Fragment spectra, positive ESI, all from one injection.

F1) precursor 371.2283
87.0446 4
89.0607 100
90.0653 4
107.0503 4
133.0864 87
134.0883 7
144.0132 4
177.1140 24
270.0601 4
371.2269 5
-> [M+H]+ of C16H34O9; best candidate, uncertain: Octaethylene glycol, OCCOCCOCCOCCOCCOCCOCCOCCO. Another ion of the same compound would help confirm this. Confidence 0.53. RT 2.9 min.
Peak assignments: 87.0446 C4H7O2+ | 89.0607 C4H9O2+ | 107.0503 C7H7O+ | 133.0864 C6H13O3+ | 371.2269 C16H35O9+ (precursor)

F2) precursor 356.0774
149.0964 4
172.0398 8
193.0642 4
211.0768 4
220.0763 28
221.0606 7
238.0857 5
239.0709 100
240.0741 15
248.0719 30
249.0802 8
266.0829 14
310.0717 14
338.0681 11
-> Ranked ion formulas (unconfirmed): C13H19NNaO7S+ 0.71. If right, neutral C13H19NO7S, [M+Na]+. Under C13H19NNaO7S+: peaks explained: 338.0681 C13H17NNaO6S+, 310.0717 C12H17NNaO5S+, 266.0829 C11H17NNaO3S+, 249.0802 C10H17O5S+, 248.0719 C11H15NNaO2S+, 239.0709 C10H16NaO3S+, 221.0606 C10H14NaO2S+, 220.0763 C10H15NNaOS+, 211.0768 C9H16NaO2S+, 172.0398 C10H6NO2+, 149.0964 C10H13O+. Neutral losses: H2O to 338.0681, CH2O2 to 310.0717. RT 2.8 min.

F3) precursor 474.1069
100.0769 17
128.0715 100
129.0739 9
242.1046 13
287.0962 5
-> Ranked ion formulas (unconfirmed): C19H24NO11S+ 0.15. Fragments with one fitting formula: 128.0715 C6H10NO2+, 100.0769 C5H10NO+. RT 2.3 min.

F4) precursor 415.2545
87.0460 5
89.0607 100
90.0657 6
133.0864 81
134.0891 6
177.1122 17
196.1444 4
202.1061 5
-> [M+H]+ of C18H38O10; best candidate, uncertain: Nonaethylene glycol, OCCOCCOCCOCCOCCOCCOCCOCCOCCO. Another ion of the same compound would help confirm this. Confidence 0.50. RT 3.0 min.
Peak assignments: 89.0607 C4H9O2+ | 133.0864 C6H13O3+ | 177.1122 C8H17O4+

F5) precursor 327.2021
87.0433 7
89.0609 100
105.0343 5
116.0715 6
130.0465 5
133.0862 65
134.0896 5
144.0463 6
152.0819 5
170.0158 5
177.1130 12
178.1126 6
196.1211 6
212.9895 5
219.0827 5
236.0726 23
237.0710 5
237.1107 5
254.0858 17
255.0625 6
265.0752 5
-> [M+H]+ of C14H30O8; best candidate, uncertain: heptaethylene glycol, OCCOCCOCCOCCOCCOCCOCCO. Another ion of the same compound would help confirm this. Confidence 0.55. RT 2.7 min.
Peak assignments: 89.0609 C4H9O2+ | 105.0343 C7H5O+ | 133.0862 C6H13O3+ | 177.1130 C8H17O4+

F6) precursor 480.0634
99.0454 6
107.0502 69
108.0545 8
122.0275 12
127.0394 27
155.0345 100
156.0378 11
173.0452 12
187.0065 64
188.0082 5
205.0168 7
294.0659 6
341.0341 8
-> Fragments with one fitting formula: 107.0502 C7H7O+, 99.0454 C5H7O2+. RT 2.6 min.

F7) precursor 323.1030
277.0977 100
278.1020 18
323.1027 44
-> Ion formula probably C18H15N2O4+. Confidence 0.63. RT 3.0 min.
Peak assignments: 277.0977 C17H13N2O2+ loss of CH2O2 | 323.1027 C18H15N2O4+ (precursor)

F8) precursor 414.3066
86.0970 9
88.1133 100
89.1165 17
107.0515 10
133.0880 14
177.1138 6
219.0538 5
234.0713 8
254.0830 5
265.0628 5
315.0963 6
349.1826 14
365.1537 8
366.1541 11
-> Fragments with one fitting formula: 88.1133 C5H14N+, 86.0970 C5H12N+. RT 2.7 min.

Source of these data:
Source given for the study: fish gut microbiome
Mass spectrometer: maXis
Method: maXis LC-MS/MS
Material: gut microbiome culture with seaweed
Title: Seaweed Digestion Cultures
Tags: fish, seaweed, metabolomics
